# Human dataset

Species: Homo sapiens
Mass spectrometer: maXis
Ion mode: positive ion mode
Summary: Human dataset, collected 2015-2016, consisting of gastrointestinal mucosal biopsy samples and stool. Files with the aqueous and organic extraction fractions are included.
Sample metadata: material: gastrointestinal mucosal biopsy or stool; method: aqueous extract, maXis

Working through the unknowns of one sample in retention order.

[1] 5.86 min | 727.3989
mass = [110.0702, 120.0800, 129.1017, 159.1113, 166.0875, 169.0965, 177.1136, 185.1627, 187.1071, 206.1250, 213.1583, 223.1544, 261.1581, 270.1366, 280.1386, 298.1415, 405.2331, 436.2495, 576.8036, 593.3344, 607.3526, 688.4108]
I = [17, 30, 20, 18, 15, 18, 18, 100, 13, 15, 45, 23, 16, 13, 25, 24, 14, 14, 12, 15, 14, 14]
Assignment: Formula: undetermined. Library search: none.

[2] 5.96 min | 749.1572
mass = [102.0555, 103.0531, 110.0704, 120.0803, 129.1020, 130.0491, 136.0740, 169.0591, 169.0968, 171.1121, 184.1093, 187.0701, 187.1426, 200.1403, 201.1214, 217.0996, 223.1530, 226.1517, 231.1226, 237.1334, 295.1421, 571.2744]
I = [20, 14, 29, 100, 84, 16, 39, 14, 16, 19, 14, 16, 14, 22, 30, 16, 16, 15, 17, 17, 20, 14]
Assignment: Low-mass fragments fit 120.0803 C8H10N+, 102.0555 C4H8NO2+. Formula: undetermined. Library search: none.

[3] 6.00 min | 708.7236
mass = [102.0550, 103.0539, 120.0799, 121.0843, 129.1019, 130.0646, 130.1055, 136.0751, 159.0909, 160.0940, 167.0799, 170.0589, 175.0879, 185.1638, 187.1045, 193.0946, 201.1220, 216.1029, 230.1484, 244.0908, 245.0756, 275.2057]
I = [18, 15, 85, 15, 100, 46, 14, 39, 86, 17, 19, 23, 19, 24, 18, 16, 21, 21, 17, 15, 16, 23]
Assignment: Low-mass fragments fit 130.0646 C9H8N+, 103.0539 C8H7+, 102.0550 C4H8NO2+. Formula: undetermined. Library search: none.

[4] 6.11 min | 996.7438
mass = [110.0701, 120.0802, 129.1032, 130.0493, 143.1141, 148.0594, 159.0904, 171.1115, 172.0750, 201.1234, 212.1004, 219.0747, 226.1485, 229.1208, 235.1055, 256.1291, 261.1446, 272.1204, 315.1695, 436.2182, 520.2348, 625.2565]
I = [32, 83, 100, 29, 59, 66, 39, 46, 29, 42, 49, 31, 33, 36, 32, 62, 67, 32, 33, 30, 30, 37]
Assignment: Low-mass fragments fit 130.0493 C5H8NO3+, 120.0802 C8H10N+. Formula: undetermined. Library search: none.

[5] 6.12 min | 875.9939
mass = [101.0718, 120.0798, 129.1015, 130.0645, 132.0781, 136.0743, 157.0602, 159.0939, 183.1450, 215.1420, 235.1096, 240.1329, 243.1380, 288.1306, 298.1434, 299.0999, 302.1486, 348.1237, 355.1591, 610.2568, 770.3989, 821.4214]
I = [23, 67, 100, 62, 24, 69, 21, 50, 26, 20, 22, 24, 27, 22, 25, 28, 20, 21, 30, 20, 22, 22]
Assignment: Low-mass fragments fit 130.0645 C9H8N+, 101.0718 C4H9N2O+. Formula: undetermined. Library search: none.

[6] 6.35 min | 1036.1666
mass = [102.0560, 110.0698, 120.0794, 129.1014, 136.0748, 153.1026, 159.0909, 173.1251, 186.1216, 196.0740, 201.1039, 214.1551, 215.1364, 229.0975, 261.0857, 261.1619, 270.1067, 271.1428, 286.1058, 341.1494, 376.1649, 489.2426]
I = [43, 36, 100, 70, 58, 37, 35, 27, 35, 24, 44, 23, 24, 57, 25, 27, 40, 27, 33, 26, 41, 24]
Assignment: Low-mass fragments fit 159.0909 C10H11N2+, 153.1026 C8H13N2O+, 102.0560 C4H8NO2+. Formula: undetermined. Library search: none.

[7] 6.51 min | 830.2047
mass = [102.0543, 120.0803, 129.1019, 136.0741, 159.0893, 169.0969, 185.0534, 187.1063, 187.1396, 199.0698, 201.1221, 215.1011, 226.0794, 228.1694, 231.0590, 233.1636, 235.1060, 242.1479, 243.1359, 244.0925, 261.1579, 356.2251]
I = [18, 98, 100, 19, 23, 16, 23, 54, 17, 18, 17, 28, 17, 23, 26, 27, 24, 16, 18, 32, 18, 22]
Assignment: Low-mass fragments fit 120.0803 C8H10N+, 102.0543 C4H8NO2+. Formula: undetermined. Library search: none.

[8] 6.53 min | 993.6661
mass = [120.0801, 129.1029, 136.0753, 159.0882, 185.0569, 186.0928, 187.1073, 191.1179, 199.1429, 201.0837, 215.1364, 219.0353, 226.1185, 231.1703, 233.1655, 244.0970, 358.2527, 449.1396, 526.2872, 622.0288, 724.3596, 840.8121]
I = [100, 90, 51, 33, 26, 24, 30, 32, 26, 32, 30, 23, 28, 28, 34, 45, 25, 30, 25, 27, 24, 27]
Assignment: Formula: undetermined. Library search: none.

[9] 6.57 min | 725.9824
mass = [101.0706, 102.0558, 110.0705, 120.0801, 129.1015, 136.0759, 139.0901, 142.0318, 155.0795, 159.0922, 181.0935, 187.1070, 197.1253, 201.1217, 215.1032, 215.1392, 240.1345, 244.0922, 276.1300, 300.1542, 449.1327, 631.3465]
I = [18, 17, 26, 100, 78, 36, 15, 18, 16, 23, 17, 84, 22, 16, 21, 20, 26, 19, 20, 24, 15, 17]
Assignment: Low-mass fragments fit 120.0801 C8H10N+, 102.0558 C4H8NO2+, 101.0706 C4H9N2O+. Formula: undetermined. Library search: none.

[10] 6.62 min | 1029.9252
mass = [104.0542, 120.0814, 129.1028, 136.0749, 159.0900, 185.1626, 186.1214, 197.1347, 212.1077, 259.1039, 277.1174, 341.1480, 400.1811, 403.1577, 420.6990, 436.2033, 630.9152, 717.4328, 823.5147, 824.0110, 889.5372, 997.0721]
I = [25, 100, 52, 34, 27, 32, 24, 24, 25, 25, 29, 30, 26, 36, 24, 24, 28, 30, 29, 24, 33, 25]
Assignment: Low-mass fragments fit 120.0814 C8H10N+. Formula: undetermined. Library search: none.

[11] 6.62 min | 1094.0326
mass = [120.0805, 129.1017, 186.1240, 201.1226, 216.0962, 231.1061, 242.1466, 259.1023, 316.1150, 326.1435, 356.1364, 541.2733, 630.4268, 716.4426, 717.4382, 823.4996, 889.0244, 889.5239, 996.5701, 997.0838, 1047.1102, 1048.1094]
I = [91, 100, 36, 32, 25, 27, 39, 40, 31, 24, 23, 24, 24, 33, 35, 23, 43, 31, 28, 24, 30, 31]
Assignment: Low-mass fragments fit 120.0805 C8H10N+. Formula: undetermined. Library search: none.

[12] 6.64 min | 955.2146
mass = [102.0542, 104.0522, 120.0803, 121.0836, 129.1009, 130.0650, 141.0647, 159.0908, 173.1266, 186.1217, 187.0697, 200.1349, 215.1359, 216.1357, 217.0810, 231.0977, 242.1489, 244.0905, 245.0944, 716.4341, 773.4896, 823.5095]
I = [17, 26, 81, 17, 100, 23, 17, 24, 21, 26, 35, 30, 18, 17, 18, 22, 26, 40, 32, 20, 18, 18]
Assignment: Low-mass fragments fit 130.0650 C9H8N+, 120.0803 C8H10N+, 102.0542 C4H8NO2+. Formula: undetermined. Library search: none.

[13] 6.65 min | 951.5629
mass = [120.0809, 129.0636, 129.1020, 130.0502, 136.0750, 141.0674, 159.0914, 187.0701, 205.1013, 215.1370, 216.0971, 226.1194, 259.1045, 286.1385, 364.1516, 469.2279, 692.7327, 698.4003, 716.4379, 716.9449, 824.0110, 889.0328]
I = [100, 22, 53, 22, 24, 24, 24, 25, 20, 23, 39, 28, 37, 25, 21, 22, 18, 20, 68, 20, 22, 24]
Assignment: Low-mass fragments fit 120.0809 C8H10N+. Formula: undetermined. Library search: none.

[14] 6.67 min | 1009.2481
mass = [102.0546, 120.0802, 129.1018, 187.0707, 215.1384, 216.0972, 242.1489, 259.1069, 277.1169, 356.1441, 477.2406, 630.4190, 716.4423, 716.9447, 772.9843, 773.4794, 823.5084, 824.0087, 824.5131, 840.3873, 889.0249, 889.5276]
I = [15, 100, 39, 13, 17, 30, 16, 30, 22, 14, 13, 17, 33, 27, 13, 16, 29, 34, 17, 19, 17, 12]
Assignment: Low-mass fragments fit 120.0802 C8H10N+, 102.0546 C4H8NO2+. Formula: undetermined. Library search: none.

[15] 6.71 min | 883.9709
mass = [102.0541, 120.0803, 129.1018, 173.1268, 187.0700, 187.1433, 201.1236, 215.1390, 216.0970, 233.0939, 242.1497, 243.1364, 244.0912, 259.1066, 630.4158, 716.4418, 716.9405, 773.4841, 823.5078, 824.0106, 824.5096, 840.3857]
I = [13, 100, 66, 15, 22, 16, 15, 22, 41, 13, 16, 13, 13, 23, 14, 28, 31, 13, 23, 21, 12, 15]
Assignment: Low-mass fragments fit 120.0803 C8H10N+, 102.0541 C4H8NO2+. Formula: undetermined. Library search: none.

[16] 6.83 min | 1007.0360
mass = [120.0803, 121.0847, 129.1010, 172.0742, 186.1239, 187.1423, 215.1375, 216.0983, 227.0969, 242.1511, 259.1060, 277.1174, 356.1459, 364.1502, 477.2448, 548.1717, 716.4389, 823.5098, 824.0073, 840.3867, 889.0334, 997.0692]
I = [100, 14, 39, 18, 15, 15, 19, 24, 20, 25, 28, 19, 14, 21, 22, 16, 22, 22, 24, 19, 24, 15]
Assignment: Low-mass fragments fit 120.0803 C8H10N+. Formula: undetermined. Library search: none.

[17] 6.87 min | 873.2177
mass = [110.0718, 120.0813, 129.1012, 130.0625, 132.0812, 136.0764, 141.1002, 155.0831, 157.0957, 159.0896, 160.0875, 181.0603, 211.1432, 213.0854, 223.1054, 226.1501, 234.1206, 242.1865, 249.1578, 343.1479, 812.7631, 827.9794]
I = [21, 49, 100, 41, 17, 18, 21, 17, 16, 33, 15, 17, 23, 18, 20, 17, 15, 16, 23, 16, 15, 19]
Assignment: Low-mass fragments fit 136.0764 C8H10NO+, 132.0812 C9H10N+, 120.0813 C8H10N+. Formula: undetermined. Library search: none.

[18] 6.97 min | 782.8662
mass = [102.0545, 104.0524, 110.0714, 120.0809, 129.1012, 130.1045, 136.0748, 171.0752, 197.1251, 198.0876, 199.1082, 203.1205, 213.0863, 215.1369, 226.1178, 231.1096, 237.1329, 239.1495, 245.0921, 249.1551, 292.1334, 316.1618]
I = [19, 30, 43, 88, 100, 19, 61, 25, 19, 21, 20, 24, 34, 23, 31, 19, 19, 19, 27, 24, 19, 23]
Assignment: Low-mass fragments fit 120.0809 C8H10N+, 102.0545 C4H8NO2+. Formula: undetermined. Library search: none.

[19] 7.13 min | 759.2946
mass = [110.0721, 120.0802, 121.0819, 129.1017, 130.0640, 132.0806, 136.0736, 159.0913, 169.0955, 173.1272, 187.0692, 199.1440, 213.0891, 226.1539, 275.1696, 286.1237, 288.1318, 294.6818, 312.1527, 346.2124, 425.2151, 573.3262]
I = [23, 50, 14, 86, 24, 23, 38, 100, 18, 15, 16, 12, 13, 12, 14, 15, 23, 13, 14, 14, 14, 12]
label = ["", "C8H10N+", "", "", "C9H8N+", "C9H10N+", "", "C10H11N2+", "", "C8H17N2O2+", "", "C10H19N2O2+", "", "C11H20N3O2+", "C11H23N4O4+", "", "", "", "", "C19H28N3O3+", "", ""]
Assignment: Tentative composition C38H43N6O11+. Estimated probability 0.56.
Possible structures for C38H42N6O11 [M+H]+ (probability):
  NC(CC(=O)O)C(=O)NC(Cc1ccc(O)cc1)C(=O)NC(Cc1ccccc1)C(=O)NC(CCC(=O)O)C(=O)NC(Cc1c[nH]c2ccccc12)C(=O)O (0.19)
  other (0.81)

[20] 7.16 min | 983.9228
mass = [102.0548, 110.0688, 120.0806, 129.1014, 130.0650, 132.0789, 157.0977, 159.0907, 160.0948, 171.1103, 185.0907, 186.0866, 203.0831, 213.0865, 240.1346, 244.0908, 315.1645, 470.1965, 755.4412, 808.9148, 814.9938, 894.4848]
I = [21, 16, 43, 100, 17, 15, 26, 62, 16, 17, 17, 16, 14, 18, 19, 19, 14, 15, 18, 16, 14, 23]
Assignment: Low-mass fragments fit 130.0650 C9H8N+, 120.0806 C8H10N+, 102.0548 C4H8NO2+. Formula: undetermined. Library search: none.

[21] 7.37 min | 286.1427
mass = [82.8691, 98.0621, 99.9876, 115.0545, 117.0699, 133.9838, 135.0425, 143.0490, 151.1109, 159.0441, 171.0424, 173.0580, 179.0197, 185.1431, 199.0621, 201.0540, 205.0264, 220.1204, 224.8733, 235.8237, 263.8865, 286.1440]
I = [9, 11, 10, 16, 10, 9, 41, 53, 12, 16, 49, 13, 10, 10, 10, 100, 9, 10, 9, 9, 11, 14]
label = ["", "", "", "C9H7+", "C9H9+", "", "C8H7O2+", "C10H7O+", "C10H15O+", "C10H7O2+", "C11H7O2+", "C11H9O2+", "", "", "", "C12H9O3+ loss of C5H11N", "", "", "", "", "", "precursor"]
Assignment: Tentatively Piperine, O=C(C=CC=Cc1ccc2c(c1)OCO2)N1CCCCC1 (C17H19NO3, [M+H]+). Class: Benzodioxoles. Estimated probability 0.56.
Possible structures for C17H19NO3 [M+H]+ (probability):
  Piperine, O=C(C=CC=Cc1ccc2c(c1)OCO2)N1CCCCC1 (0.56)
  other (0.44)

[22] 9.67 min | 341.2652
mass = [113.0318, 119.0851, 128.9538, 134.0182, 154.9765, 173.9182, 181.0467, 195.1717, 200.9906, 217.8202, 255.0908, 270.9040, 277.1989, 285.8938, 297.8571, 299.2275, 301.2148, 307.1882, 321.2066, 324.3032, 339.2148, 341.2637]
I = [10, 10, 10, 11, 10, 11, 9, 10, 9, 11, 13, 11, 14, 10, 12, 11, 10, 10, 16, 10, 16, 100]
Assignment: Tentative composition C18H38NaO4+. Another ion of the same compound would help confirm this. Much of the strong signal is not assigned to this ion.
